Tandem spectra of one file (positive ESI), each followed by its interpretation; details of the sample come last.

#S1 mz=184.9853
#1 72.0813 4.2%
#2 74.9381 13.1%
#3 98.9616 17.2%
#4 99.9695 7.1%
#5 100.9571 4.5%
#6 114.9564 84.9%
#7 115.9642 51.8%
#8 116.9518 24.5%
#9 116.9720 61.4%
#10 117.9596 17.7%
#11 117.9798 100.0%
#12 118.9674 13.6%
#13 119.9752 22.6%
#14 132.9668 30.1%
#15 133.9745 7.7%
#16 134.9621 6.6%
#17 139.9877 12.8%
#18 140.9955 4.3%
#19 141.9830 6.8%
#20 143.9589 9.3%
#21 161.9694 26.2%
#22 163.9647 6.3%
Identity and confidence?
Likely inorganic or metal-containing ion. Retention time: 426 s.

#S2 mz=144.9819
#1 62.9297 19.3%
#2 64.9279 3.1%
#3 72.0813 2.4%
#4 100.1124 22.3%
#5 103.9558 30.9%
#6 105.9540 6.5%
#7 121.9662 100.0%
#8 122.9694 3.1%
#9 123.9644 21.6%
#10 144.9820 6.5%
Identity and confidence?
Likely inorganic or metal-containing ion. Retention time: 429 s.

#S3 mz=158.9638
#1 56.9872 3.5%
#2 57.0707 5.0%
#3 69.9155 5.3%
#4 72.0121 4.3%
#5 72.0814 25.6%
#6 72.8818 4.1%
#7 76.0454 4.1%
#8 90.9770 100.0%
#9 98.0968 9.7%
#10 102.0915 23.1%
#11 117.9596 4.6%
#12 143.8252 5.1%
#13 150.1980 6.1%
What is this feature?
Likely inorganic or metal-containing ion. This scan alone may not settle the call. Retention time: 430 s.

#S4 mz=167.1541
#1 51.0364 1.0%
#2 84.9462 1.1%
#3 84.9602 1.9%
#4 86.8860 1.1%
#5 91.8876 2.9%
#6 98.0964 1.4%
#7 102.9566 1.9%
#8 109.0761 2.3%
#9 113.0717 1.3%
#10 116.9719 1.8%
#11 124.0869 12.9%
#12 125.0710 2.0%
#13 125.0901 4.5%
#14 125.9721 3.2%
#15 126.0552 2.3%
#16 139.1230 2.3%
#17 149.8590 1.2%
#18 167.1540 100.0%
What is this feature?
Ion formula probably C10H19N2+. This scan alone may not settle the call. Retention time: 432 s.

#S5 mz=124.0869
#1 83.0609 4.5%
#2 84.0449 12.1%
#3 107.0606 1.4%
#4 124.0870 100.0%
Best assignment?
Ion formula C6H10N3+; adduct and structure open. Retention time: 435 s.

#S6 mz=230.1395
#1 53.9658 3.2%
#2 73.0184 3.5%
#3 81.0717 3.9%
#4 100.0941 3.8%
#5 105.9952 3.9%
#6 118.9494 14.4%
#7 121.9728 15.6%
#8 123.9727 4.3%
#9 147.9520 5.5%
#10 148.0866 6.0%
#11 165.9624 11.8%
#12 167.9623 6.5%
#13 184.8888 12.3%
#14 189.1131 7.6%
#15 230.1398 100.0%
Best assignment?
Ion formula probably C12H16N5+. This scan alone may not settle the call. Retention time: 436 s.

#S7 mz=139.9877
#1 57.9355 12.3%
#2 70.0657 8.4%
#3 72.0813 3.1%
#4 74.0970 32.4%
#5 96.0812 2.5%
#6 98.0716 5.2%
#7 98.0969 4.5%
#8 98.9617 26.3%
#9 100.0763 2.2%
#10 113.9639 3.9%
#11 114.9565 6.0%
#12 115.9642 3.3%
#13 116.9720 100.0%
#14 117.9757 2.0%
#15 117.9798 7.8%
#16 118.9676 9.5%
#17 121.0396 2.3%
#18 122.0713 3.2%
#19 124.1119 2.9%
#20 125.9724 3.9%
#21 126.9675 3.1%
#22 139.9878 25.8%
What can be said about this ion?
Likely inorganic or metal-containing ion. Retention time: 438 s.

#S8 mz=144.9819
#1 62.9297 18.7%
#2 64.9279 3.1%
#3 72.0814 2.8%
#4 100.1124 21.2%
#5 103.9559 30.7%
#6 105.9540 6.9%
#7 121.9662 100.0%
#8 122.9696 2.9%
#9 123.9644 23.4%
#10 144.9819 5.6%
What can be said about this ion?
Likely inorganic or metal-containing ion. Retention time: 439 s.

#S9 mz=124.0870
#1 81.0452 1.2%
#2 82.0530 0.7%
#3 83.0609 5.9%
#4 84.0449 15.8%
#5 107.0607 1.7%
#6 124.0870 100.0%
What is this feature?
Ion formula C6H10N3+; adduct and structure open. Retention time: 445 s.

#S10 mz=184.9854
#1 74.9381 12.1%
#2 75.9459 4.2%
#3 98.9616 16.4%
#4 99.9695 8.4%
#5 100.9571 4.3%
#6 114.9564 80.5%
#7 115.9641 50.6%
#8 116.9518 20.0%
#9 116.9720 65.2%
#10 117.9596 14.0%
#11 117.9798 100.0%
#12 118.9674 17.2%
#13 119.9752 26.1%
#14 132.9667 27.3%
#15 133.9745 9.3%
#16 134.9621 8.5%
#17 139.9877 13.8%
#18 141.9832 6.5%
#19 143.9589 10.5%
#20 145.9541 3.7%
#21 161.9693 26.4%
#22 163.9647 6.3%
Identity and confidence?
Likely inorganic or metal-containing ion. Retention time: 447 s.

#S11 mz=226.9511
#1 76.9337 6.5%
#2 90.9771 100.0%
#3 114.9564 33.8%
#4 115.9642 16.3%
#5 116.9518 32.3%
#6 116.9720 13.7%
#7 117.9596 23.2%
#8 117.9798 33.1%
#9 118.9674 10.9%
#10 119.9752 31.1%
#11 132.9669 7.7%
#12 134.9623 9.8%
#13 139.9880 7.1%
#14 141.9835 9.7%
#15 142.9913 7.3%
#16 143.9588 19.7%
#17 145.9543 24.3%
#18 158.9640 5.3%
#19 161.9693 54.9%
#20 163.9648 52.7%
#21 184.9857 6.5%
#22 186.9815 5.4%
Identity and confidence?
Likely inorganic or metal-containing ion. Retention time: 448 s.

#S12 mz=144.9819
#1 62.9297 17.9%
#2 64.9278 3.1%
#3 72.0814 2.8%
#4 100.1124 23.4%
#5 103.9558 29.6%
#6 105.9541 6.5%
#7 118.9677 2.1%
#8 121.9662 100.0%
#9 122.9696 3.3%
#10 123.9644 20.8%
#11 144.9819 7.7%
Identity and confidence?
Likely inorganic or metal-containing ion. Retention time: 449 s.

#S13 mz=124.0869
#1 54.0346 1.7% (C3H4N+ (loss of C3H6N2))
#2 56.0503 1.3% (C3H6N+ (loss of C3H4N2))
#3 68.0500 0.6%
#4 70.0658 0.5%
#5 81.0452 13.1% (C4H5N2+ (loss of C2H5N))
#6 82.0530 9.0%
#7 83.0608 10.0% (C4H7N2+ (loss of C2H3N))
#8 84.0449 23.9%
#9 95.0606 0.6%
#10 107.0606 2.5% (C6H7N2+ (loss of NH3))
#11 113.0991 0.5%
#12 124.0870 100.0% (precursor)
Which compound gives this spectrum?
Ion formula C6H10N3+; adduct and structure open. Retention time: 455 s.

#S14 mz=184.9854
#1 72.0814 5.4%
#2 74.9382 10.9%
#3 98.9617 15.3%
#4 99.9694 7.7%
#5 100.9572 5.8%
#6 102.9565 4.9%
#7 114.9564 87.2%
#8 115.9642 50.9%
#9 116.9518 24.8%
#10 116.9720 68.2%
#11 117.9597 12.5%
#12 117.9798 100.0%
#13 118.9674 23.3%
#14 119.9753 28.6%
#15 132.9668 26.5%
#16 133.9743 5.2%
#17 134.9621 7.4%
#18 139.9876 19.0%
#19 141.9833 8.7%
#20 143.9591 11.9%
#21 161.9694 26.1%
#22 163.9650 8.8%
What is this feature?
Likely inorganic or metal-containing ion. Retention time: 458 s.

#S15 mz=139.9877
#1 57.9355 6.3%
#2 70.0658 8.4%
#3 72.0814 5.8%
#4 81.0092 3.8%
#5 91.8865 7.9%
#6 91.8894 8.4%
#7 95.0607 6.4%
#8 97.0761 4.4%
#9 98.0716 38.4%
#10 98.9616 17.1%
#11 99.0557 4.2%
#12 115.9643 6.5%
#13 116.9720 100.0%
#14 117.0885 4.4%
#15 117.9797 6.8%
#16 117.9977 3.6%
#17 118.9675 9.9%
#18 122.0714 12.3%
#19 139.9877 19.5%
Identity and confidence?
Likely inorganic or metal-containing ion. Retention time: 459 s.

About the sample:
MS platform: Q Exactive
Study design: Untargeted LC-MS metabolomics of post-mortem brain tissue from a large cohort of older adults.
Run type: blank
Title: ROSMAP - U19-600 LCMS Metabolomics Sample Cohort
Tags: brain
